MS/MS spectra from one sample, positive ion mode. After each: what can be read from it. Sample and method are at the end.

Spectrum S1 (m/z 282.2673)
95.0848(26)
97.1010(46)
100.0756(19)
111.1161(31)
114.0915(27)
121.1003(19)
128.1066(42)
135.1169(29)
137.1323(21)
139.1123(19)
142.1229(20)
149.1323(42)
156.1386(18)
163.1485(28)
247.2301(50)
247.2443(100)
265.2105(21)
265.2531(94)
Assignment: Unassigned. Elutes at 758 s.

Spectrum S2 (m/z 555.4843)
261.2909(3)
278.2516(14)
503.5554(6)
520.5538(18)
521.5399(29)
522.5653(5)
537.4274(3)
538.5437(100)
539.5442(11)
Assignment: Best ion formula, uncertain: C36H63N2O2+. This scan alone may not settle the call. Much of the strong signal is not assigned to this ion. Elutes at 694 s.

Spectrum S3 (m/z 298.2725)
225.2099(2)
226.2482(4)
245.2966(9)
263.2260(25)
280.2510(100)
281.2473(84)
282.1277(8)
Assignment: Best ion formula, uncertain: C18H36NO2+. This scan alone may not settle the call. Elutes at 720 s.

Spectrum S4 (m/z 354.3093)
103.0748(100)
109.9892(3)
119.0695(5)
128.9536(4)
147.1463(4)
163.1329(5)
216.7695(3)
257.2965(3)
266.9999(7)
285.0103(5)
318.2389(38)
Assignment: Likely siloxane background ion. This scan alone may not settle the call. Elutes at 714 s.

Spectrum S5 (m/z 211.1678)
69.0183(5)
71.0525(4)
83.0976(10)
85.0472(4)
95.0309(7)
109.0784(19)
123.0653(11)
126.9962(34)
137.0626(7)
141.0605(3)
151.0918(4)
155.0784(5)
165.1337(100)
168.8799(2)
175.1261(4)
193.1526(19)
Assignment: Best ion formula, uncertain: C13H23O2+. This scan alone may not settle the call. Much of the strong signal is not assigned to this ion. Elutes at 692 s.

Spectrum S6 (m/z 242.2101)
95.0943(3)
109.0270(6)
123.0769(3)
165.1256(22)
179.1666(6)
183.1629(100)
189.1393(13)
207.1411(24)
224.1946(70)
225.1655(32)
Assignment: Ion formula C14H28NO2+; adduct and structure open. This scan alone may not settle the call. Much of the strong signal is not assigned to this ion. Elutes at 728 s.

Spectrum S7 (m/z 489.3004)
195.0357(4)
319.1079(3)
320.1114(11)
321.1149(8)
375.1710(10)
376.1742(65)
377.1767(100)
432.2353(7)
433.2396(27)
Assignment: Best ion formula, uncertain: C29H44O4P+. The selected precursor is its M+2 isotope peak. Elutes at 762 s.

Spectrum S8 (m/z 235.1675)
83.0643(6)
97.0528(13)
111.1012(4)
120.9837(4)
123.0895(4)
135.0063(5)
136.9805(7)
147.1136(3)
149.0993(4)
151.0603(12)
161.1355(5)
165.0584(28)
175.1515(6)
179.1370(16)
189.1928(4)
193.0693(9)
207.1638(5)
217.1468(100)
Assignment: Ion formula C15H23O2+; adduct and structure open. This scan alone may not settle the call. Much of the strong signal is not assigned to this ion. Elutes at 738 s.

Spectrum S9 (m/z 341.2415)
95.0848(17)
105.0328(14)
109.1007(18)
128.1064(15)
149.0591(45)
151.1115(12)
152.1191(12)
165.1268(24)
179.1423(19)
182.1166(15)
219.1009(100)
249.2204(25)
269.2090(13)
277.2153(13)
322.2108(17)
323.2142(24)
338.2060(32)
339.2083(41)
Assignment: Fragments with one fitting formula: 165.1268 C11H17O+, 151.1115 C10H15O+, 128.1064 C7H14NO+, 109.1007 C8H13+, 95.0848 C7H11+. Elutes at 687 s.

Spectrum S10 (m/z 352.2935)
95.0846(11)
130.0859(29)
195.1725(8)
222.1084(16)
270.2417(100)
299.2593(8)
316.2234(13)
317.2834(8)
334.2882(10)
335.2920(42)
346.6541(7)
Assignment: Best ion formula, uncertain: C20H38N3O2+. This scan alone may not settle the call. Elutes at 724 s.
Fragment ions: 335.2920 C20H37N3O+•; 270.2417 C16H32NO2+; 130.0859 C6H12NO2+; 95.0846 C7H11+

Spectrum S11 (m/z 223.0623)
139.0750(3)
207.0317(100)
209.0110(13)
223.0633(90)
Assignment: Likely siloxane background ion. This scan alone may not settle the call. Elutes at 741 s.

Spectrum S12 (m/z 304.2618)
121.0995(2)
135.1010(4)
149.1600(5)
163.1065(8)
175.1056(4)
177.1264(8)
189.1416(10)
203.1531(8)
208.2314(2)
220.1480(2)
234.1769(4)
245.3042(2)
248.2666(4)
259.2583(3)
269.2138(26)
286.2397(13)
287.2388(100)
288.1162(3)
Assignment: Ion formula C20H34NO+; adduct and structure open. This scan alone may not settle the call. Elutes at 772 s.

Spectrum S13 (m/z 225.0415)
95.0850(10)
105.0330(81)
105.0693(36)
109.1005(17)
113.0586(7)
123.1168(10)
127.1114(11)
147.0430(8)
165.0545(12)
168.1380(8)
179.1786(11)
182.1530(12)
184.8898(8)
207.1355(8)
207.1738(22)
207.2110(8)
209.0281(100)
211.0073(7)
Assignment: Fragments with one fitting formula: 105.0693 C8H9+. Elutes at 688 s.

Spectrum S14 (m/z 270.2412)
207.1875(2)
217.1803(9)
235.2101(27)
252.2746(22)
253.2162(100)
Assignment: Best ion formula, uncertain: C16H32NO2+. This scan alone may not settle the call. Elutes at 709 s.
Fragment ions: 253.2162 C16H29O2+

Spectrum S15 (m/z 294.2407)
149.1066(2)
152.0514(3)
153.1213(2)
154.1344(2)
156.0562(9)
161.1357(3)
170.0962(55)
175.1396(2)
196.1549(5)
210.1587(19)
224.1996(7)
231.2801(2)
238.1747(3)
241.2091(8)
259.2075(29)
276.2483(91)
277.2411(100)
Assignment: Best ion formula, uncertain: C18H32NO2+. Much of the strong signal is not assigned to this ion. Elutes at 768 s.

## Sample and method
Sample origin: Homo sapiens
Mass spectrometer: LTQ Orbitrap Velos
Time: 3 hours
Material: Calu-3 2B4 cells
Method: lipidomics, positive mode
Treatment: MERS-CoV expressing RFP infection
Dataset: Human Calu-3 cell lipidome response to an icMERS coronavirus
